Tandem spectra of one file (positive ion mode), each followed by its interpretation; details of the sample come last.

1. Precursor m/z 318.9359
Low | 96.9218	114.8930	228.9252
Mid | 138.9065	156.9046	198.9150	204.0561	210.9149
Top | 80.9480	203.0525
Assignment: Likely inorganic or metal-containing ion. Retention time: 16 s.

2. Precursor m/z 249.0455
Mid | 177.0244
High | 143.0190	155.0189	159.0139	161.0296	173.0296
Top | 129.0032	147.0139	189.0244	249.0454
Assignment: Losses from the precursor: C2H4O2 to 189.0244. No confident formula. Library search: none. Retention time: 16 s.

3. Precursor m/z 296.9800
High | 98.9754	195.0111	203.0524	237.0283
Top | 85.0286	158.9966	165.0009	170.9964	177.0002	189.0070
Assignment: Fragments with one fitting formula: 85.0286 C4H5O2+. No confident formula. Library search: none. Retention time: 19 s.

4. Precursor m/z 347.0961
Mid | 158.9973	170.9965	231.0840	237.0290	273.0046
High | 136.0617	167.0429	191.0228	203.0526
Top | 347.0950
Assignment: Ion formula probably C12H20NaO10+. A better scan would help confirm this. Retention time: 19 s.

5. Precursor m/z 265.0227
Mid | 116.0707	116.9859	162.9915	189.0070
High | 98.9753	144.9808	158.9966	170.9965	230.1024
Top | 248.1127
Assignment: Likely calcium adduct ion: CaC7H13O8+. Retention time: 19 s.

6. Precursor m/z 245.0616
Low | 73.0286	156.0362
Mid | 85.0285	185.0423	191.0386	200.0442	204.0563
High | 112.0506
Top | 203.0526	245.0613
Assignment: Fragments with one fitting formula: 85.0285 C4H5O2+, 73.0286 C3H5O2+. No confident formula. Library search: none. Retention time: 20 s.

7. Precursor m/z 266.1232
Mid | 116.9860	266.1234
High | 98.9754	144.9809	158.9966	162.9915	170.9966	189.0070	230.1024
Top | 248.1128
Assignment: C10H20NO7+; most likely C10H19NO7 as [M+H]+. No structure assigned. Much of the strong signal is not assigned to this ion. Retention time: 20 s.

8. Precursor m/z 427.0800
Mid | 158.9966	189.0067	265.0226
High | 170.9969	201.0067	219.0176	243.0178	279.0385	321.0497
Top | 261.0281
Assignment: Ranked ion formulas (unconfirmed): C17H19N2O9S+, score 0.43. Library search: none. Retention time: 21 s.

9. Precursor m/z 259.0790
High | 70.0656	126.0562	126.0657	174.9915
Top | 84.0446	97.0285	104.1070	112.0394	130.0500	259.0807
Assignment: Fragments with one fitting formula: 130.0500 C5H8NO3+, 126.0657 C5H8N3O+, 112.0394 C5H6NO2+, 84.0446 C4H6NO+, 70.0656 C4H8N+. Commonly read as 84.0446 (glutamate or glutamine fragment), 70.0656 (proline immonium), though other structures fit. No confident formula. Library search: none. Retention time: 22 s.

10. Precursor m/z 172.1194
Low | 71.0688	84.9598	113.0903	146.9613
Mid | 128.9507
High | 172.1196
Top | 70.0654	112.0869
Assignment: C6H14N5O+; most likely C6H13N5O as [M+H]+. No structure assigned. Retention time: 22 s.
Peaks:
70.0654: C4H8N+ (loss of C2H6N4O)
112.0869: C5H10N3+ (loss of CH4N2O)
172.1196: C6H14N5O+ precursor

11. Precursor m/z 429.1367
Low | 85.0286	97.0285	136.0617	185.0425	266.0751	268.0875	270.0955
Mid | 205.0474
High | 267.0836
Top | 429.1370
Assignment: Tentatively COc1cc(C(O)C(O)CO)cc(OC)c1OC1OC(CO)C(O)C(O)C1O or a related isomer (C17H26O11, [M+Na]+). Likely class: Organooxygen compounds. Retention time: 22 s.
Peaks:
185.0425: C6H10NaO5+
205.0474: C9H10NaO4+
266.0751: C11H15NaO6+•
267.0836: C11H16NaO6+ (loss of C6H10O5)
429.1370: C17H26NaO11+ precursor
Possible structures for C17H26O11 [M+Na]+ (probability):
COc1cc(C(O)C(O)CO)cc(OC)c1OC1OC(CO)C(O)C(O)C1O (0.69)
none of these (0.31)

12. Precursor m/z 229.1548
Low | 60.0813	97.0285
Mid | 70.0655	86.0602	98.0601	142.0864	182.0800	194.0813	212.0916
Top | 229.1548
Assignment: C11H21N2O3+; most likely C11H20N2O3 as [M+H]+. No structure assigned. A better scan would help confirm this. Retention time: 23 s.
Peaks:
60.0813: C3H10N+ (loss of C8H11NO3)
70.0655: C4H8N+ (loss of C7H13NO3)
86.0602: C4H8NO+ (loss of C7H13NO2)
97.0285: C5H5O2+ (loss of C6H16N2O)
98.0601: C5H8NO+ (loss of C6H13NO2)
142.0864: C7H12NO2+ (loss of C4H9NO)
229.1548: C11H21N2O3+ precursor

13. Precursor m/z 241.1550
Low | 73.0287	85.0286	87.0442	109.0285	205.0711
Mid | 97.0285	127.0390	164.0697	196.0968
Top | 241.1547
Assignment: Losses from the precursor: C2H7N to 196.0968. Ranked ion formulas (unconfirmed): C12H21N2O3+, score 0.82. If right, neutral C12H20N2O3, [M+H]+. If C12H21N2O3+: fragments: 196.0968 C10H14NO3+, 164.0697 C9H10NO2+, 127.0390 C6H7O3+, 109.0285 C6H5O2+, 97.0285 C5H5O2+, 87.0442 C4H7O2+, 85.0286 C4H5O2+, 73.0287 C3H5O2+. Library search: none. Retention time: 23 s.

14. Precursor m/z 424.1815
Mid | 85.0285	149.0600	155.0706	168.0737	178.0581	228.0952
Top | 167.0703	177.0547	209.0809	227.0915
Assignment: Tentatively COc1cc(C(O)C(CO)OC2OC(CO)C(O)C(O)C2O)cc(OC)c1O or a related isomer (C17H26O11, [M+NH4]+). Retention time: 23 s.
Peaks:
85.0285: C4H5O2+
149.0600: C9H9O2+
155.0706: C8H11O3+
167.0703: C9H11O3+
177.0547: C10H9O3+
209.0809: C11H13O4+
227.0915: C11H15O5+ (loss of C6H15NO6)
Possible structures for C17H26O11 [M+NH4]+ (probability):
COc1cc(C(O)C(O)CO)cc(OC)c1OC1OC(CO)C(O)C(O)C1O (0.15)
COc1cc(C(O)C(CO)OC2OC(CO)C(O)C(O)C2O)cc(OC)c1O (0.13)
COc1cc(C(OC2OC(CO)C(O)C(O)C2O)C(O)CO)cc(OC)c1O (0.12)
COc1cc(C(O)C(O)COC2OC(CO)C(O)C(O)C2O)cc(OC)c1O (0.03)
none of these (0.57)

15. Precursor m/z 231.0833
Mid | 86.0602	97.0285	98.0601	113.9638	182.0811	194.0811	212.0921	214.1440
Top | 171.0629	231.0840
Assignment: Ion formula probably C8H16NaO6+. A better scan would help confirm this. Retention time: 24 s.
Peaks:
97.0285: C5H5O2+ (loss of C3H11NaO4)
171.0629: C6H12NaO4+ (loss of C2H4O2)
231.0840: C8H16NaO6+ precursor

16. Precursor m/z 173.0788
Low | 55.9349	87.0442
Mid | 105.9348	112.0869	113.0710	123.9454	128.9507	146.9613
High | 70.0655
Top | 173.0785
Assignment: Fragments with one fitting formula: 113.0710 C5H9N2O+, 70.0655 C4H8N+. Commonly read as 70.0655 (proline immonium), though other structures fit. No confident formula. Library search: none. Retention time: 24 s.

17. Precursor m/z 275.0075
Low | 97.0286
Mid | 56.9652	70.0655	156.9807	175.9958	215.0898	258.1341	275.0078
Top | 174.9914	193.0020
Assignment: Likely metal adduct ion. Retention time: 24 s.

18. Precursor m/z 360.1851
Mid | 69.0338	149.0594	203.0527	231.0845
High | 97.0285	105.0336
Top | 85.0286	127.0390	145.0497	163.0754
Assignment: C13H30NO10+; most likely C13H26O10 as [M+NH4]+. No structure assigned. A better scan would help confirm this. Retention time: 25 s.
Peaks:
69.0338: C4H5O+
85.0286: C4H5O2+
97.0285: C5H5O2+
105.0336: C7H5O+
127.0390: C6H7O3+
145.0497: C6H9O4+
149.0594: C9H9O2+
163.0754: C10H11O2+ (loss of C3H19NO8)

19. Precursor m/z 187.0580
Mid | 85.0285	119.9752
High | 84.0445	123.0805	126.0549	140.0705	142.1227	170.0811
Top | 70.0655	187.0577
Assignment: Fragments with one fitting formula: 84.0445 C4H6NO+. Commonly read as 84.0445 (glutamate or glutamine fragment), though other structures fit. No confident formula. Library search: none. Retention time: 25 s.

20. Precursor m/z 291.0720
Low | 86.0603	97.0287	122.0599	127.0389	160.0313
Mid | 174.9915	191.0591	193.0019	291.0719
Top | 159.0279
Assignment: Likely Inosine, O=c1nc[nH]c2c1ncn2C1OC(CO)C(O)C1O (C10H12N4O5, [M+Na]+). Likely class: Purine nucleosides. Retention time: 25 s.
Peaks:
159.0279: C5H4N4NaO+ (loss of C5H8O4)
291.0719: C10H12N4NaO5+ precursor
Possible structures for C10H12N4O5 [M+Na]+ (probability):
Inosine, O=c1nc[nH]c2c1ncn2C1OC(CO)C(O)C1O (0.84)
none of these (0.16)

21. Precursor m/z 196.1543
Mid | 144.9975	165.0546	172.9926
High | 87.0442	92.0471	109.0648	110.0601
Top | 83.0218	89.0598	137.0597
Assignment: Composition C8H22NO4+; not identified further. A better scan would help confirm this. Retention time: 25 s.

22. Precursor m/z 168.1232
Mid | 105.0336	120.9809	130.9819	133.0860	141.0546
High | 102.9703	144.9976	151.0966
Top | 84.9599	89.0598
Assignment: Composition C6H18NO4+; not identified further. Much of the strong signal is not assigned to this ion. Retention time: 26 s.

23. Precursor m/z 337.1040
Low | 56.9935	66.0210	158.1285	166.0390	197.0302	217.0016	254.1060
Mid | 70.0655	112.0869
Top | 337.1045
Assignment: Fragments with one fitting formula: 158.1285 C7H16N3O+, 70.0655 C4H8N+. Commonly read as 70.0655 (proline immonium), though other structures fit. No confident formula. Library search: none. Retention time: 26 s.

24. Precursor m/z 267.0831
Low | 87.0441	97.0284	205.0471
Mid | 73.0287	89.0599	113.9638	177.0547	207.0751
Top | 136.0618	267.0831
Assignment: Ion formula probably C11H16NaO6+. A better scan would help confirm this. Retention time: 26 s.

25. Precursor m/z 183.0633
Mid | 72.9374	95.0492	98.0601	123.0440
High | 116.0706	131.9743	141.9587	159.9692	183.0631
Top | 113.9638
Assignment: Composition C7H12NaO4+; not identified further. This ion alone may not settle the call. Much of the strong signal is not assigned to this ion. Retention time: 27 s.

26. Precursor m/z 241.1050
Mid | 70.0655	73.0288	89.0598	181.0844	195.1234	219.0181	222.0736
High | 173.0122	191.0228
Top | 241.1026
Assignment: Losses from the precursor: C2H4O2 to 181.0844. Fragments with one fitting formula: 89.0598 C4H9O2+, 73.0288 C3H5O2+, 70.0655 C4H8N+. Commonly read as 89.0598 (polyethylene glycol unit), 70.0655 (proline immonium), though other structures fit. No confident formula. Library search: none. Retention time: 27 s.

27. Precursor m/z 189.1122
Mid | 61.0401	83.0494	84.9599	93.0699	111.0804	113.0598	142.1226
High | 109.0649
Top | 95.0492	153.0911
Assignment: C9H17O4+; most likely C9H16O4 as [M+H]+. No structure assigned. Retention time: 27 s.
Peaks:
83.0494: C5H7O+ (loss of C4H10O3)
93.0699: C7H9+ (loss of C2H8O4)
95.0492: C6H7O+ (loss of C3H10O3)
109.0649: C7H9O+ (loss of C2H8O3)
111.0804: C7H11O+ (loss of C2H6O3)
113.0598: C6H9O2+ (loss of C3H8O2)
153.0911: C9H13O2+ (loss of 2 H2O)

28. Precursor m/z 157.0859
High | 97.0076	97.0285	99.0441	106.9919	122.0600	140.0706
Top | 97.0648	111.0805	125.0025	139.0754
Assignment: C8H13O3+; most likely C8H12O3 as [M+H]+. No structure assigned. Retention time: 28 s.
Peaks:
97.0285: C5H5O2+ (loss of C3H8O)
97.0648: C6H9O+ (loss of C2H4O2)
99.0441: C5H7O2+ (loss of C3H6O)
111.0805: C7H11O+ (loss of CH2O2)
139.0754: C8H11O2+ (loss of H2O)
Possible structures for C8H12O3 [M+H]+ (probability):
6-(2-oxopropyl)oxan-2-one, CC(=O)CC1CCCC(=O)O1 (0.04)
5-butanoyloxolan-2-one, CCCC(=O)C1CCC(=O)O1 (0.04)
3-(3-oxobutyl)oxolan-2-one, CC(=O)CCC1CCOC1=O (0.03)
none of these (0.89)

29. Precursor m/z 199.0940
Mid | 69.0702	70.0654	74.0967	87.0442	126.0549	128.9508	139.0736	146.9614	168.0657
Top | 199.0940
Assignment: Losses from the precursor: C2H4O2 to 139.0736. Fragments with one fitting formula: 87.0442 C4H7O2+, 70.0654 C4H8N+, 69.0702 C5H9+. Commonly read as 70.0654 (proline immonium), though other structures fit. No confident formula. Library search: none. Retention time: 28 s.

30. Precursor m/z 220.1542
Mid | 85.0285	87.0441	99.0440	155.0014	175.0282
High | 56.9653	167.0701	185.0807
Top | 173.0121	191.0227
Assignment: Composition C10H22NO4+; not identified further. A better scan would help confirm this. Much of the strong signal is not assigned to this ion. Retention time: 29 s.

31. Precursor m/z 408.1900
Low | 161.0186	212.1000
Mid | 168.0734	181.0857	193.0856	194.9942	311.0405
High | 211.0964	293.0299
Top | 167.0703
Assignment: Tentatively COc1cc(CC(O)CO)cc(OC)c1OC1OC(CO)C(O)C(O)C1O or a related isomer (C17H26O10, [M+NH4]+). Retention time: 29 s.
Peaks:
167.0703: C9H11O3+
181.0857: C10H13O3+
193.0856: C11H13O3+
211.0964: C11H15O4+ (loss of C6H15NO6)
Possible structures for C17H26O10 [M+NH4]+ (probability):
COc1cc(CC(O)CO)cc(OC)c1OC1OC(CO)C(O)C(O)C1O (0.51)
Todatriol glucoside, COc1cc(CC(O)COC2OC(CO)C(O)C(O)C2O)cc(O)c1OC (0.10)
COc1cc(CC(O)COC2OC(CO)C(O)C(O)C2O)cc(OC)c1O (0.06)
none of these (0.33)

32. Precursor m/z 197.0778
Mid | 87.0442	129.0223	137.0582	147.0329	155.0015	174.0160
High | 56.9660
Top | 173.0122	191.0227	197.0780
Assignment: Ion formula probably C8H14NaO4+. A better scan would help confirm this. Much of the strong signal is not assigned to this ion. Retention time: 29 s.

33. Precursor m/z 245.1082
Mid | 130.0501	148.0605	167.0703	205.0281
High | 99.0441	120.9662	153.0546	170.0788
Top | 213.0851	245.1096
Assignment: No confident formula. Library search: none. Retention time: 29 s.

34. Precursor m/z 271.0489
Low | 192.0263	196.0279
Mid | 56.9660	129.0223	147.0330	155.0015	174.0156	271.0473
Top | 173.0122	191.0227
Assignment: Likely metal adduct ion. Retention time: 30 s.

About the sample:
Organism: Homo sapiens
Mass spectrometer: Q Exactive
Extract: ethanol-water (9:1)
Time: day 5
Method: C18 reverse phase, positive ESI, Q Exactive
Material: oral cavity swab
